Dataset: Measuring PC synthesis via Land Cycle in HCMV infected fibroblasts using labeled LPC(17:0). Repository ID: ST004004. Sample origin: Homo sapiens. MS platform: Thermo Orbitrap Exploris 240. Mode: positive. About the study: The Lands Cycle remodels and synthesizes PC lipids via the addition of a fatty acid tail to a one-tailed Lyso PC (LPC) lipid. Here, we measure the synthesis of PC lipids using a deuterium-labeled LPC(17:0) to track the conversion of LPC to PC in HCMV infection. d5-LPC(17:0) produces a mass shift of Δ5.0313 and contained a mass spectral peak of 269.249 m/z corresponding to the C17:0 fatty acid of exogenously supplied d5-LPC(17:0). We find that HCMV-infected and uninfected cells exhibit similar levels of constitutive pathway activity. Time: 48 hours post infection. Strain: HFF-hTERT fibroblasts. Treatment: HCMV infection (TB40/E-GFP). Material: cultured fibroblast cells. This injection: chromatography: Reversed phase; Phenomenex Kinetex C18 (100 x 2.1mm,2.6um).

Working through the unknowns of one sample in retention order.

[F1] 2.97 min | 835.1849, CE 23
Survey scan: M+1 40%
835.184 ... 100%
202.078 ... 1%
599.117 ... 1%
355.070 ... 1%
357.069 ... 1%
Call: C42H36NaO17+; most likely C42H36O17 as [M+Na]+. No structure assigned. This ion alone may not settle the call.

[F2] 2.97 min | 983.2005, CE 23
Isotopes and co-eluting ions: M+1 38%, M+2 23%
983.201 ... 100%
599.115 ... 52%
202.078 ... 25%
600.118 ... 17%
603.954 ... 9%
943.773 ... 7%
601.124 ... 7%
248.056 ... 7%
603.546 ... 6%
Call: Likely O=C1OCCOC(=O)c2ccc(cc2)C(=O)OCCOC(=O)c2ccc(cc2)C(=O)OCCOC(=O)c2ccc(cc2)C(=O)OCCOC(=O)c2ccc(cc2)C(=O)OCCOC(=O)c2ccc1cc2 (C50H40O20, [M+Na]+). This ion alone may not settle the call.

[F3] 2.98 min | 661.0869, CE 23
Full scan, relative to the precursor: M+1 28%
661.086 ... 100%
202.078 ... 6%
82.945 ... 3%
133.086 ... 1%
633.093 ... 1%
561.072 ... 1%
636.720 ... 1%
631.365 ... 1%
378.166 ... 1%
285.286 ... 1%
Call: Losses from the precursor: CO to 633.093.

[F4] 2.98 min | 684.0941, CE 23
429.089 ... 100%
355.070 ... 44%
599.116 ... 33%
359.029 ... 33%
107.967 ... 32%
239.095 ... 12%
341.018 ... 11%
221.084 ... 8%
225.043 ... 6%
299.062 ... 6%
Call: Likely siloxane background ion. The spectrum may be mixed.

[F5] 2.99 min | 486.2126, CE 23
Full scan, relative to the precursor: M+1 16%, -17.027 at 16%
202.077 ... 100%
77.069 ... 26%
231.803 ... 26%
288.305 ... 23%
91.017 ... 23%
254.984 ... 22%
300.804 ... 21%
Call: Best ion formula, uncertain: C26H32NO8+. This ion alone may not settle the call.

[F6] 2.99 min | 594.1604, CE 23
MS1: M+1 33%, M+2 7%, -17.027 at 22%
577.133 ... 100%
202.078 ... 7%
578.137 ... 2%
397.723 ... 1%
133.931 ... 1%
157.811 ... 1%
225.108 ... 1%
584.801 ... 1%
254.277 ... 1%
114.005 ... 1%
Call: Best ion formula, uncertain: C30H28NO12+.

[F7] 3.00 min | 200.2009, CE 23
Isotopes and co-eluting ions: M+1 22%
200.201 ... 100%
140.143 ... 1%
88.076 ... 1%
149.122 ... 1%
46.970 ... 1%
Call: Main product ions: 140.143 C9H18N+, 88.076 C4H10NO+. C12H26NO+; most likely C12H25NO as [M+H]+. No structure assigned.
Candidates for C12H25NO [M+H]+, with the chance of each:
0.35 Dodecanamide, CCCCCCCCCCCC(N)=O
0.65 something else

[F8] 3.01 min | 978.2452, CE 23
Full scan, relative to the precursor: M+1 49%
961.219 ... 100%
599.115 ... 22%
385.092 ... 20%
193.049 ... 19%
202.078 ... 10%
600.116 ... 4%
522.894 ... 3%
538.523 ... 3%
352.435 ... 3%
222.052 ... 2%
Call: Likely O=C1OCCOC(=O)c2ccc(cc2)C(=O)OCCOC(=O)c2ccc(cc2)C(=O)OCCOC(=O)c2ccc(cc2)C(=O)OCCOC(=O)c2ccc(cc2)C(=O)OCCOC(=O)c2ccc1cc2 (C50H40O20, [M+NH4]+).
Candidates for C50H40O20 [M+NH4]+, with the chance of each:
0.78 O=C1OCCOC(=O)c2ccc(cc2)C(=O)OCCOC(=O)c2ccc(cc2)C(=O)OCCOC(=O)c2ccc(cc2)C(=O)OCCOC(=O)c2ccc(cc2)C(=O)OCCOC(=O)c2ccc1cc2
0.22 something else

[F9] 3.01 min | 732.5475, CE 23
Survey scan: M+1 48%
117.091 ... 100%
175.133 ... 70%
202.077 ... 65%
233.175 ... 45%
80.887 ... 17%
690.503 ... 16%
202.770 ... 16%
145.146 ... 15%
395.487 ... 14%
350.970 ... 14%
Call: Tentatively PPG (12), CC(O)COC(C)COC(C)COC(C)COC(C)COC(C)COC(C)COC(C)COC(C)COC(C)COC(C)COC(C)CO (C36H74O13, [M+NH4]+). Likely class: Organooxygen compounds. This scan alone may not settle the call.
Candidates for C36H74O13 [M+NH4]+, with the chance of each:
0.56 PPG (12), CC(O)COC(C)COC(C)COC(C)COC(C)COC(C)COC(C)COC(C)COC(C)COC(C)COC(C)COC(C)CO
0.44 something else

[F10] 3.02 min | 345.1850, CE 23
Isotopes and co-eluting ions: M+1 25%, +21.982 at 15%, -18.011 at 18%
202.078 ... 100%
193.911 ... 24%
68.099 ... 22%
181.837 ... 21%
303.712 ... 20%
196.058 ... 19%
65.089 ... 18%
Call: Candidate ion formulas, none certain: C24H25O2+, score 0.16.

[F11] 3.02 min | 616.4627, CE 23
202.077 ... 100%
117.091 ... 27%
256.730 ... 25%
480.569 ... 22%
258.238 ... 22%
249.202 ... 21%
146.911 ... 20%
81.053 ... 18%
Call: Composition C30H66NO11+; not identified further. This scan alone may not settle the call. The spectrum may be mixed.

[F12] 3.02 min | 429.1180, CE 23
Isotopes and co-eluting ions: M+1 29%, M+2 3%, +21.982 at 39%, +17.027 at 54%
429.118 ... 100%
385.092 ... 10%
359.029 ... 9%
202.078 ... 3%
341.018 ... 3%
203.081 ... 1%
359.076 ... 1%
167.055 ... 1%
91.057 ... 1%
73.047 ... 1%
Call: Likely siloxane background ion.

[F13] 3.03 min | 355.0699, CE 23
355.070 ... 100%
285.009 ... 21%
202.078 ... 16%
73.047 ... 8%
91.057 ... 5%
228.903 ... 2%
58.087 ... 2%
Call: Likely siloxane background ion.

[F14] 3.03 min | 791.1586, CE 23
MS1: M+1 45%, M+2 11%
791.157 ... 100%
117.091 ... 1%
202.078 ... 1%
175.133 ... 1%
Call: Tentatively O=C1OCCOC(=O)c2ccc(cc2)C(=O)OCCOC(=O)c2ccc(cc2)C(=O)OCCOC(=O)c2ccc(cc2)C(=O)OCCOC(=O)c2ccc1cc2 (C40H32O16, [M+Na]+). This ion alone may not settle the call.

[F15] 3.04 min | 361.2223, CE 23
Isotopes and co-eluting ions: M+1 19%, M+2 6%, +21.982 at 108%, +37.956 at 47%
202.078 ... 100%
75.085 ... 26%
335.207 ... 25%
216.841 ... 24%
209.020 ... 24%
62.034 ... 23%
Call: Best ion formula, uncertain: C18H33O7+. This ion alone may not settle the call. Much of the strong signal is not assigned to this ion.

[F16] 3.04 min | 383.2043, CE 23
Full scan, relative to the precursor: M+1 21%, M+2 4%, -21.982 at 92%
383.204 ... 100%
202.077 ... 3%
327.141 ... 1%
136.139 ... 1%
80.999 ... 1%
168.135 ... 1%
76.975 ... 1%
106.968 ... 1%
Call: Best ion formula, uncertain: C18H32NaO7+. This scan alone may not settle the call.

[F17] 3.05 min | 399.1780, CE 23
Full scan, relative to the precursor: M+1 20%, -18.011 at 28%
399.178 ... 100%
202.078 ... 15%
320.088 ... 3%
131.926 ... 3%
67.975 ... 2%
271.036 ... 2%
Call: Best ion formula, uncertain: C18H32KO7+. This ion alone may not settle the call.

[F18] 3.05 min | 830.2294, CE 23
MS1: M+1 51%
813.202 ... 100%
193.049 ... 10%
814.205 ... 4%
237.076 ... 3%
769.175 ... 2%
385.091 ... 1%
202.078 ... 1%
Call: Main product ions: 813.202 C42H37O17+, 193.049 C10H9O4+. Tentatively O=C1OCCOCCOC(=O)c2ccc(cc2)C(=O)OCCOC(=O)c2ccc(cc2)C(=O)OCCOC(=O)c2ccc(cc2)C(=O)OCCOC(=O)c2ccc1cc2 (C42H36O17, [M+NH4]+).
Candidates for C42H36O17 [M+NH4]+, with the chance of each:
0.54 O=C1OCCOCCOC(=O)c2ccc(cc2)C(=O)OCCOC(=O)c2ccc(cc2)C(=O)OCCOC(=O)c2ccc(cc2)C(=O)OCCOC(=O)c2ccc1cc2
0.46 something else

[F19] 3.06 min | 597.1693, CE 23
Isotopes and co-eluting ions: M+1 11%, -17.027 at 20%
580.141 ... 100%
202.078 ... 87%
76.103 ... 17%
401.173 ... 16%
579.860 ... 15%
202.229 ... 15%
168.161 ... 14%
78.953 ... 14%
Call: Candidate ion formulas, none certain: C27H30N2NaO12+, score 0.53. Top candidate: [M+Na]+ of C27H30N2O12. Assuming C27H30N2NaO12+: peaks explained: 580.141 C27H27NNaO12+, 401.173 C24H26NaO4+.

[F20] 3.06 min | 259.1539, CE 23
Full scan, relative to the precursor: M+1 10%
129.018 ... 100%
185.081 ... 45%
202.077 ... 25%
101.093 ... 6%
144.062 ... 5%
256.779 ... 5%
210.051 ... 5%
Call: C13H23O5+; most likely C13H22O5 as [M+H]+. No structure assigned. This scan alone may not settle the call.
Candidates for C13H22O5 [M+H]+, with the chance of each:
0.07 dibutyl 3-oxopentanedioate, CCCCOC(=O)CC(=O)CC(=O)OCCCC
0.04 dibutyl 2-acetylpropanedioate, CCCCOC(=O)C(C(C)=O)C(=O)OCCCC
0.89 something else

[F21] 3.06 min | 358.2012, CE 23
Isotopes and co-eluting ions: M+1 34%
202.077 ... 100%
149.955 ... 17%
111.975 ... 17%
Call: Best ion formula, uncertain: C21H28NO4+. This scan alone may not settle the call. Much of the strong signal is not assigned to this ion.

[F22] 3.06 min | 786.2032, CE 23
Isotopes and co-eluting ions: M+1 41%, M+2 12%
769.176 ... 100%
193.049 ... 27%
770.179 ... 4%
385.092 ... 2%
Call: Peaks explained: 769.176 C40H33O16+, 193.049 C10H9O4+. Likely O=C1OCCOC(=O)c2ccc(cc2)C(=O)OCCOC(=O)c2ccc(cc2)C(=O)OCCOC(=O)c2ccc(cc2)C(=O)OCCOC(=O)c2ccc1cc2 (C40H32O16, [M+NH4]+).
Candidates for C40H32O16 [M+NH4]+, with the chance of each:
0.72 O=C1OCCOC(=O)c2ccc(cc2)C(=O)OCCOC(=O)c2ccc(cc2)C(=O)OCCOC(=O)c2ccc(cc2)C(=O)OCCOC(=O)c2ccc1cc2
0.28 something else

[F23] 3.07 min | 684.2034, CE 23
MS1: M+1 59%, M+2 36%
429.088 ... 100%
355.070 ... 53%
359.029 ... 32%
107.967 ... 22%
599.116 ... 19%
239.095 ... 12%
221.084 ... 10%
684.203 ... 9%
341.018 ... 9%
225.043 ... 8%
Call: Likely siloxane background ion.

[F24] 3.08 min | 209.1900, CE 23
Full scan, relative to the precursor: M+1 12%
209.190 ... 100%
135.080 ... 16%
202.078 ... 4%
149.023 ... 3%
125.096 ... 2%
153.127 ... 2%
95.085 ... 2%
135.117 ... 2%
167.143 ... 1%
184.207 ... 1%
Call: Assigned ions: 153.127 C10H17O+, 135.117 C10H15+, 125.096 C8H13O+, 95.085 C7H11+. C14H25O+; most likely C14H24O as [M+H]+. No structure assigned.

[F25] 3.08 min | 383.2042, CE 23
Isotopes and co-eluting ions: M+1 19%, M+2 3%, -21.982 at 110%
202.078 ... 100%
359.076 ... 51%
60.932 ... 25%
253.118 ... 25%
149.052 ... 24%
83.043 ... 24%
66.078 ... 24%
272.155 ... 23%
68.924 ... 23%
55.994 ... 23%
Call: Best ion formula, uncertain: C18H32NaO7+. This scan alone may not settle the call. Much of the strong signal is not assigned to this ion.

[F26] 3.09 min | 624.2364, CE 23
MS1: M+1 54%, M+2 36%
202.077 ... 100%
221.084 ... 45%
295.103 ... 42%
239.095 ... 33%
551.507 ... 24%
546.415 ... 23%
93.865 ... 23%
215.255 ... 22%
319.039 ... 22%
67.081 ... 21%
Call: Candidate ion formulas, none certain: C33H39NO9P+, score 0.24.

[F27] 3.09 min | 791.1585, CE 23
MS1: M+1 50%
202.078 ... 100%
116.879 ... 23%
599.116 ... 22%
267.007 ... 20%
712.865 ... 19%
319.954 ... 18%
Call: Tentatively O=C1OCCOC(=O)c2ccc(cc2)C(=O)OCCOC(=O)c2ccc(cc2)C(=O)OCCOC(=O)c2ccc(cc2)C(=O)OCCOC(=O)c2ccc1cc2 (C40H32O16, [M+Na]+). This ion alone may not settle the call.

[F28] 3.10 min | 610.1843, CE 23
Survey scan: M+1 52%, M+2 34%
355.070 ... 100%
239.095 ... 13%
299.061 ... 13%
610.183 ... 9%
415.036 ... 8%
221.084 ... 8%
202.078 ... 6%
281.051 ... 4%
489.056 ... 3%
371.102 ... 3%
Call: Likely siloxane background ion.

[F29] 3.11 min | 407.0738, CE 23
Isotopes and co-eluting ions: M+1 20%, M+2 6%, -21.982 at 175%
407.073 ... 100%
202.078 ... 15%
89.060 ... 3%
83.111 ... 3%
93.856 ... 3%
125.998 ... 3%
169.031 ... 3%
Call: Best ion formula, uncertain: C20H16NaO8+.

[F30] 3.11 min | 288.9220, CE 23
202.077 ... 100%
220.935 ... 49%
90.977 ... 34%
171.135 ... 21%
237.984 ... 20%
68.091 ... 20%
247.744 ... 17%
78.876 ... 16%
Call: Likely inorganic or metal-containing ion. This scan alone may not settle the call.
